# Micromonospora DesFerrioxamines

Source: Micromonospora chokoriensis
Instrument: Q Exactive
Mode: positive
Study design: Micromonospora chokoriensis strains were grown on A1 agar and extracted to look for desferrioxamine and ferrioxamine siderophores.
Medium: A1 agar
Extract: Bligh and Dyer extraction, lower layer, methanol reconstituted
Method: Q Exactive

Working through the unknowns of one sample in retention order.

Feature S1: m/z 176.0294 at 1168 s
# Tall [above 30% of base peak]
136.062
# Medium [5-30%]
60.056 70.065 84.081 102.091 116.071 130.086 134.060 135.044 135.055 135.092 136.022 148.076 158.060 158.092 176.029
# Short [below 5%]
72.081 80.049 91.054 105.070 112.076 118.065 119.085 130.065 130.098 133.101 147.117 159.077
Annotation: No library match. No confident formula.

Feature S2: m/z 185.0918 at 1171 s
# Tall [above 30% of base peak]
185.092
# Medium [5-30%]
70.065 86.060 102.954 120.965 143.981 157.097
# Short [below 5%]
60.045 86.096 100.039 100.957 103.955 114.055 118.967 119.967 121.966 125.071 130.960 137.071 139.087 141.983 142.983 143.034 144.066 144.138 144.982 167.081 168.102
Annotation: Likely formula C8H12N2O3 ([M+H]+, ion C8H13N2O3+).

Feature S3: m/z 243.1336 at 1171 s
# Tall [above 30% of base peak]
102.091 [C5H12NO+] 144.102 [C7H14NO2+ (loss of C4H5NO2)] 198.112 [C10H16NO3+ (loss of CH3NO)] 201.102 201.123 [C9H17N2O3+ (loss of C2H2O)] 202.105 243.134 [C11H19N2O4+ precursor]
# Medium [5-30%]
70.065 [C4H8N+] 84.081 [C5H10N+] 86.096 [C5H12N+] 132.102 [C6H14NO2+] 154.086 [C8H12NO2+ (loss of C3H7NO2)] 165.102 [C9H13N2O+ (loss of C2H6O3)] 197.128 [C10H17N2O2+ (loss of CH2O2)] 225.123 [C11H17N2O3+ (loss of H2O)] 225.159 226.118
# Short [below 5%]
84.044 [C4H6NO+] 100.039 [C4H6NO2+] 113.867 121.065 129.102 130.050 [C5H8NO3+] 197.092 201.186 202.127 203.107 203.143
Annotation: The ion is C11H19N2O4+. Confidence 1.00.

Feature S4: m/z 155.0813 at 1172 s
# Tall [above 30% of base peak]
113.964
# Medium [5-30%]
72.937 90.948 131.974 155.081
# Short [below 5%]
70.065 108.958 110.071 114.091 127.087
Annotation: The ion is C7H11N2O2+. This scan alone may not settle the call. Some main peaks are unassigned, so the spectrum may be mixed.

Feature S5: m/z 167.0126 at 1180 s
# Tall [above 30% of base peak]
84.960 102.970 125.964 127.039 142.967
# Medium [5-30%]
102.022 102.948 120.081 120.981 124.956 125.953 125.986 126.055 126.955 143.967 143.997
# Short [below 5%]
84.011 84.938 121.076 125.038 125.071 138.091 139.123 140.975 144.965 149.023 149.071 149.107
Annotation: Likely inorganic or metal-containing ion. This scan alone may not settle the call. Confidence 0.78.

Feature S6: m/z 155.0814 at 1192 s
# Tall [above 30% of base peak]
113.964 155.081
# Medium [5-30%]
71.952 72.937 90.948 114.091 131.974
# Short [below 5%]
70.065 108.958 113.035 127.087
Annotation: Ion formula probably C7H11N2O2+. The call may need more than this one scan. Some main peaks are unassigned, so the spectrum may be mixed.
